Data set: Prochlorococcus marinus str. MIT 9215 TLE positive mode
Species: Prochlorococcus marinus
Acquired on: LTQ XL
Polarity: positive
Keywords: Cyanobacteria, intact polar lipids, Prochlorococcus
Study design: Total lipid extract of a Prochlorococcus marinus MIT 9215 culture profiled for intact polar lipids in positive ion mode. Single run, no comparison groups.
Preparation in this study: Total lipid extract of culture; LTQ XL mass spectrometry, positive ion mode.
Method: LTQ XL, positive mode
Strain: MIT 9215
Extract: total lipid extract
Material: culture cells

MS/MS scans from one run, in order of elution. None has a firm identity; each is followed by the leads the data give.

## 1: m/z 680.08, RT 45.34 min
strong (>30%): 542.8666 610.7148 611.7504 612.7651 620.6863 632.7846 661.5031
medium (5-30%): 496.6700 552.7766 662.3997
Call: Reads as inorganic or metal-containing ion. Estimated probability 0.65.

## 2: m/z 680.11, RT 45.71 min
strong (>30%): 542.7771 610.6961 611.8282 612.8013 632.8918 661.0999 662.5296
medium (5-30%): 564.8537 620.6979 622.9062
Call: Reads as inorganic or metal-containing ion. Estimated probability 0.65.

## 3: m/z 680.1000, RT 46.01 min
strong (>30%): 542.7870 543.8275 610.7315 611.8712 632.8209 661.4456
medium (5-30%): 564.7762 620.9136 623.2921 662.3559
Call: Reads as inorganic or metal-containing ion. Estimated probability 0.65.

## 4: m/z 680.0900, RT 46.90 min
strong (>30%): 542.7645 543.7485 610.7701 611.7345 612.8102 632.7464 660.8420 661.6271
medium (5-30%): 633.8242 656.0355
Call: Reads as inorganic or metal-containing ion. Estimated probability 0.65.

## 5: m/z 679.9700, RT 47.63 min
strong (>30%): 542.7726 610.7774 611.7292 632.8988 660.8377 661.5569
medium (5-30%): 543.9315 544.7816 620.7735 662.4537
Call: Reads as inorganic or metal-containing ion. Estimated probability 0.65.

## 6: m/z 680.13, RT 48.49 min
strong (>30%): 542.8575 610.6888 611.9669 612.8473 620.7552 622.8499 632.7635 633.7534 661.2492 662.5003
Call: Reads as inorganic or metal-containing ion. Estimated probability 0.65.

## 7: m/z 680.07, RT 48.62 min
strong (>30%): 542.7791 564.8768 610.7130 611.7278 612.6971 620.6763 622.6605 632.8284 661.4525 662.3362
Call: Reads as inorganic or metal-containing ion. Estimated probability 0.65.

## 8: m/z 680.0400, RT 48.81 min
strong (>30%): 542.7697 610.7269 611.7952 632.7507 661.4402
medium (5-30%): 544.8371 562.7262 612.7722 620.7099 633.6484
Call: Reads as inorganic or metal-containing ion. Estimated probability 0.65.

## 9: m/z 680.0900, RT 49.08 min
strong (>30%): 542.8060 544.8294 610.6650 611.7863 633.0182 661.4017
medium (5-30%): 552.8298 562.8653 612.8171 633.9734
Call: Reads as inorganic or metal-containing ion. Estimated probability 0.65.

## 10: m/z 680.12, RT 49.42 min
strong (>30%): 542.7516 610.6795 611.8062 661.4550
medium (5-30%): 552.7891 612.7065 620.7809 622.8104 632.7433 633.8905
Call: Reads as inorganic or metal-containing ion. Estimated probability 0.65.

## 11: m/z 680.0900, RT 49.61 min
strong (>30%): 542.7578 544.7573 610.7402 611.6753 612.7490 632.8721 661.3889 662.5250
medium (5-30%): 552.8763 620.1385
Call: Reads as inorganic or metal-containing ion. Estimated probability 0.65.

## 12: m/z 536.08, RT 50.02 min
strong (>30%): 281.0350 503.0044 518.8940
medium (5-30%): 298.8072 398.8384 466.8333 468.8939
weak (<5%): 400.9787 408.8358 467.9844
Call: Reads as inorganic or metal-containing ion. Estimated probability 0.65.

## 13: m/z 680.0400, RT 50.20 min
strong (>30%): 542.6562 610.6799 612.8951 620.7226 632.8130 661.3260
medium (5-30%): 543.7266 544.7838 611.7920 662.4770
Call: Reads as inorganic or metal-containing ion. Estimated probability 0.65.

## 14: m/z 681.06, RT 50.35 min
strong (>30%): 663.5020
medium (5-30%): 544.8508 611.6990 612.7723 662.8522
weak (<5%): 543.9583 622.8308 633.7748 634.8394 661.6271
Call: Reads as inorganic or metal-containing ion. Estimated probability 0.65.

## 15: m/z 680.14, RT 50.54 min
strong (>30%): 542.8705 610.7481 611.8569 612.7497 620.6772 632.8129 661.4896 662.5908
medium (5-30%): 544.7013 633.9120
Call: Reads as inorganic or metal-containing ion. Estimated probability 0.65.

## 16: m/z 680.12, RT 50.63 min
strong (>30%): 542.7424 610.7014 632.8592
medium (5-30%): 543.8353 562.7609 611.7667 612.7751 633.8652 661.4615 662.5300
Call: Reads as inorganic or metal-containing ion. Estimated probability 0.65.

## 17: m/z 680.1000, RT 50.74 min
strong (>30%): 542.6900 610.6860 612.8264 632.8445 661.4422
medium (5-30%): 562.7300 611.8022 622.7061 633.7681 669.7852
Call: Reads as inorganic or metal-containing ion. Estimated probability 0.65.

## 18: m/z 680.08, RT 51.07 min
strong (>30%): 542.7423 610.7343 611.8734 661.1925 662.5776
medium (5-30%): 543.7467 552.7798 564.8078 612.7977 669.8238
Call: Reads as inorganic or metal-containing ion. Estimated probability 0.65.

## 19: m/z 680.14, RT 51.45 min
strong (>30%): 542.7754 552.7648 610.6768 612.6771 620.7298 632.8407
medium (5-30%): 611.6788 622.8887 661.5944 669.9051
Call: Reads as inorganic or metal-containing ion. Estimated probability 0.65.

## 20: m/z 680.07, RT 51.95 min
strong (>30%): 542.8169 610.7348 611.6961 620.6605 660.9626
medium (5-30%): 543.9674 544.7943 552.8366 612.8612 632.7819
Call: Reads as inorganic or metal-containing ion. Estimated probability 0.65.

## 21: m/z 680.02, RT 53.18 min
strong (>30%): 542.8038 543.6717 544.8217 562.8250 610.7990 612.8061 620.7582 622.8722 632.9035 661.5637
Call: Reads as inorganic or metal-containing ion. Estimated probability 0.65.

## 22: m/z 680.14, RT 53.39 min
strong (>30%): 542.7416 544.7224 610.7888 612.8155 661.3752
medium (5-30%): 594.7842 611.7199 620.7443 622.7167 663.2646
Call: Reads as inorganic or metal-containing ion. Estimated probability 0.65.

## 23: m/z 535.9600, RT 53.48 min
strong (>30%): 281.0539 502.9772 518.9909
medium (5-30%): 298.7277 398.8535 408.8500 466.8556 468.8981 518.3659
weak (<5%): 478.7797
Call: Reads as inorganic or metal-containing ion. Estimated probability 0.65.

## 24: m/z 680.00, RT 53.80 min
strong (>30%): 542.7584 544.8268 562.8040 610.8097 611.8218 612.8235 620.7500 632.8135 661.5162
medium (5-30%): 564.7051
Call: Reads as inorganic or metal-containing ion. Estimated probability 0.65.

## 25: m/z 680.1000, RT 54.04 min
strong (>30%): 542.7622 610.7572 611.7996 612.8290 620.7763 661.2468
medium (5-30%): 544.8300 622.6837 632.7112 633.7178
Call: Reads as inorganic or metal-containing ion. Estimated probability 0.65.

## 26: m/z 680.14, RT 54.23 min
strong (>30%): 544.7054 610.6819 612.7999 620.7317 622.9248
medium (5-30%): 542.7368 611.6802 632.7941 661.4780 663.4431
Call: Reads as inorganic or metal-containing ion. Estimated probability 0.65.

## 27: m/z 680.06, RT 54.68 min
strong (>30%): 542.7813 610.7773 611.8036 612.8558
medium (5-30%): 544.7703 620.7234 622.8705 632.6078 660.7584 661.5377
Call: Reads as inorganic or metal-containing ion. Estimated probability 0.65.

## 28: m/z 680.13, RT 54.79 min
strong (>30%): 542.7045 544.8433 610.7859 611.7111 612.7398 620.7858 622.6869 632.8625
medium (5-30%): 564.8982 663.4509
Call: Reads as inorganic or metal-containing ion. Estimated probability 0.65.

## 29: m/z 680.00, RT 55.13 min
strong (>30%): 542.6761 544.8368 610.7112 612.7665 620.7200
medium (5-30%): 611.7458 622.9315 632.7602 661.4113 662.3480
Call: Reads as inorganic or metal-containing ion. Estimated probability 0.65.

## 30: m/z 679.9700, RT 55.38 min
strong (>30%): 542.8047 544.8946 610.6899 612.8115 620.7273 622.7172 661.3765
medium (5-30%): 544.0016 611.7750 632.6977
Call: Reads as inorganic or metal-containing ion. Estimated probability 0.65.
